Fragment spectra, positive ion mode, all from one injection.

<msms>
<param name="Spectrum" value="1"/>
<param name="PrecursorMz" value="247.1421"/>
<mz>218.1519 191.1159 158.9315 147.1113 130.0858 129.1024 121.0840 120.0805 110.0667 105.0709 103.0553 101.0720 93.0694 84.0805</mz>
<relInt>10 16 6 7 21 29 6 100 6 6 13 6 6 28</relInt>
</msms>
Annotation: By mass alone: 130.0858 C6H12NO2+, 129.1024 C6H13N2O+, 120.0805 C8H10N+, 84.0805 C5H10N+. Often a marker: 120.0805 (phenylalanine immonium), 84.0805 (lysine or pipecolate immonium); isomers are possible. Retention 52 s.

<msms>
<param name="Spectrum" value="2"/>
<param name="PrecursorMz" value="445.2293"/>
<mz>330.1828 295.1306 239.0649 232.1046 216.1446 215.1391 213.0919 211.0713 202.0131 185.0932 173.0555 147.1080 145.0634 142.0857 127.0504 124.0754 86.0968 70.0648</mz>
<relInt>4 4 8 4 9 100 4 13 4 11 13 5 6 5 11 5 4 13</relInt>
<label>"" "" "" "" "" "C10H19N2O3+" "C14H13O2+" "C9H11N2O4+" "" "" "C6H9N2O4+" "" "" "C7H12NO2+" "C5H7N2O2+" "C7H10NO+" "" "C4H8N+"</label>
</msms>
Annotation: C19H33N4O8+; most likely C19H32N4O8 as [M+H]+. No structure assigned. Estimated probability 0.75. Retention 135 s.

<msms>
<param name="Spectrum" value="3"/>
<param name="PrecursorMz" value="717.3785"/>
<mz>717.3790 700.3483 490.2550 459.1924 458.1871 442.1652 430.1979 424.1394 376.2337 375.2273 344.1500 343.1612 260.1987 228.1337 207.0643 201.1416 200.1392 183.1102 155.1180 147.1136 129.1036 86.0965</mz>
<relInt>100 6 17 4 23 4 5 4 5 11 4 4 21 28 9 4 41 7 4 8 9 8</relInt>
<label>"C30H53N8O12+ (precursor)" "" "C25H36N3O7+" "" "" "C13H26N6O11+•" "C24H30O7+•" "" "" "C21H31N2O4+" "" "C14H23N4O6+" "" "C10H18N3O3+" "C11H11O4+" "" "C9H18N3O2+" "" "C8H15N2O+" "C6H15N2O2+" "" "C5H12N+"</label>
</msms>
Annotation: C30H53N8O12+; most likely C30H52N8O12 as [M+H]+. No structure assigned. Estimated probability 0.86. Retention 164 s.

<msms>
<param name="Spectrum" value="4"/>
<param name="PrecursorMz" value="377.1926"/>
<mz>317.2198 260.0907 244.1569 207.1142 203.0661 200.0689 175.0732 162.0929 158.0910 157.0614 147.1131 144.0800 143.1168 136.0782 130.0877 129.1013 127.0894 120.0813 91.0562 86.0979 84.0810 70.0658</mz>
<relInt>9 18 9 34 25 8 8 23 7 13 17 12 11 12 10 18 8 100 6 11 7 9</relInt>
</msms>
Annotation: By mass alone: 147.1131 C6H15N2O2+, 84.0810 C5H10N+. Retention 174 s.

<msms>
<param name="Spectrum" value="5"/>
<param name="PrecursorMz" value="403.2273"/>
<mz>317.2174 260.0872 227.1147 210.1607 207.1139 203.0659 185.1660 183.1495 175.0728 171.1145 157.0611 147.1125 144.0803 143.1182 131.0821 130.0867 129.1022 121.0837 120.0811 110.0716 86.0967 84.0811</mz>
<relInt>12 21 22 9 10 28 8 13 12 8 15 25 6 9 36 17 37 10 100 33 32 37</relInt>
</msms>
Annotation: By mass alone: 157.0611 C6H9N2O3+, 147.1125 C6H15N2O2+, 144.0803 C10H10N+, 143.1182 C7H15N2O+, 130.0867 C6H12NO2+, 129.1022 C6H13N2O+, 120.0811 C8H10N+, 110.0716 C5H8N3+, 86.0967 C5H12N+, 84.0811 C5H10N+. Often a marker: 120.0811 (phenylalanine immonium), 110.0716 (histidine immonium), 86.0967 (leucine or isoleucine immonium); isomers are possible. Retention 189 s.

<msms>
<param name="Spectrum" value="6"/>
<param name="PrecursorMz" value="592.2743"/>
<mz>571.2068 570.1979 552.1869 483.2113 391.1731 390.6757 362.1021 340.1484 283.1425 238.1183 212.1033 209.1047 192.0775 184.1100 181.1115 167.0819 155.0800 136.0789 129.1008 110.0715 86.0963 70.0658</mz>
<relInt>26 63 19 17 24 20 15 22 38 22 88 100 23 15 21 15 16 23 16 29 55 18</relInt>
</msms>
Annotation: By mass alone: 167.0819 C8H11N2O2+, 110.0715 C5H8N3+, 86.0963 C5H12N+. Often a marker: 110.0715 (histidine immonium), 86.0963 (leucine or isoleucine immonium); isomers are possible. Retention 200 s.

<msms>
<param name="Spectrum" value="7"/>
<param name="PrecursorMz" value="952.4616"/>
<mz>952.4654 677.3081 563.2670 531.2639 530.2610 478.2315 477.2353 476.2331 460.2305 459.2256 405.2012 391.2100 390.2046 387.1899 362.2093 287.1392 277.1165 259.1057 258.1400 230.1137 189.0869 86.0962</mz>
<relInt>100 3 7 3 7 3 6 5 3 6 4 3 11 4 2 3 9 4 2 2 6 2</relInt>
<label>"C42H66N9O16+ (precursor)" "C23H47N7O16+•" "" "" "" "C23H28N9O3+" "" "" "" "C24H27N8O2+" "C21H29N2O6+" "" "" "" "C20H24N7+" "C16H19N2O3+" "C10H13N8O2+" "C10H11N8O+" "" "C9H16N3O4+" "C7H13N2O4+" "C5H12N+"</label>
</msms>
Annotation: Tentative composition C42H66N9O16+. Estimated probability 0.66. Retention 212 s.

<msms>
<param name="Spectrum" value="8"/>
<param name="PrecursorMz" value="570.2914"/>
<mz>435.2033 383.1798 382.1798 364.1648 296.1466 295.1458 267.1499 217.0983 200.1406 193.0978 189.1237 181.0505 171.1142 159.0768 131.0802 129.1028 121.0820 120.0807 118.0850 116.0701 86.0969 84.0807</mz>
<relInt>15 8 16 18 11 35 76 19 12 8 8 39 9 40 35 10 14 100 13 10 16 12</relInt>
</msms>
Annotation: By mass alone: 159.0768 C6H11N2O3+, 129.1028 C6H13N2O+, 120.0807 C8H10N+, 86.0969 C5H12N+, 84.0807 C5H10N+. Often a marker: 120.0807 (phenylalanine immonium), 86.0969 (leucine or isoleucine immonium); isomers are possible. Retention 215 s.

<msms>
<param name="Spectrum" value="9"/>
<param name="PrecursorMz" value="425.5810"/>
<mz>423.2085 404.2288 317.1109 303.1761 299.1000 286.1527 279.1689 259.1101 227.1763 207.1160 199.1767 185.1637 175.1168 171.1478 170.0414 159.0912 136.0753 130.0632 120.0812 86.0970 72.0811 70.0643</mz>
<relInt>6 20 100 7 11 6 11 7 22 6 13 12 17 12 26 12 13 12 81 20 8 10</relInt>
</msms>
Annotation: By mass alone: 136.0753 C8H10NO+, 120.0812 C8H10N+, 72.0811 C4H10N+. Often a marker: 120.0812 (phenylalanine immonium); isomers are possible. Retention 238 s.

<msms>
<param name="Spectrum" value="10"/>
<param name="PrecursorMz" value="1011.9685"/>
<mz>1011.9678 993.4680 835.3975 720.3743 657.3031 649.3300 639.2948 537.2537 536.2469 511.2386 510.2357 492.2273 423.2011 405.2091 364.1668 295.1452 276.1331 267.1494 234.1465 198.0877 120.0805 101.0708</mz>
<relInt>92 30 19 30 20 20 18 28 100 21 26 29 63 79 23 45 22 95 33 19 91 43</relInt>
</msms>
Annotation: By mass alone: 120.0805 C8H10N+, 101.0708 C4H9N2O+. Often a marker: 120.0805 (phenylalanine immonium); isomers are possible. Retention 240 s.

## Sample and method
Organism or sample type: Acinonyx jubatus
Mass spectrometer: maXis
Material: feces
Treatment: beef-only diet
Extract: 50% methanol
Method: C18 UHPLC, maXis Q-TOF, positive mode
Project: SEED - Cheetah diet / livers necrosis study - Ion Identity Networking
Tags: cheetah, liver, diet, food, fecal
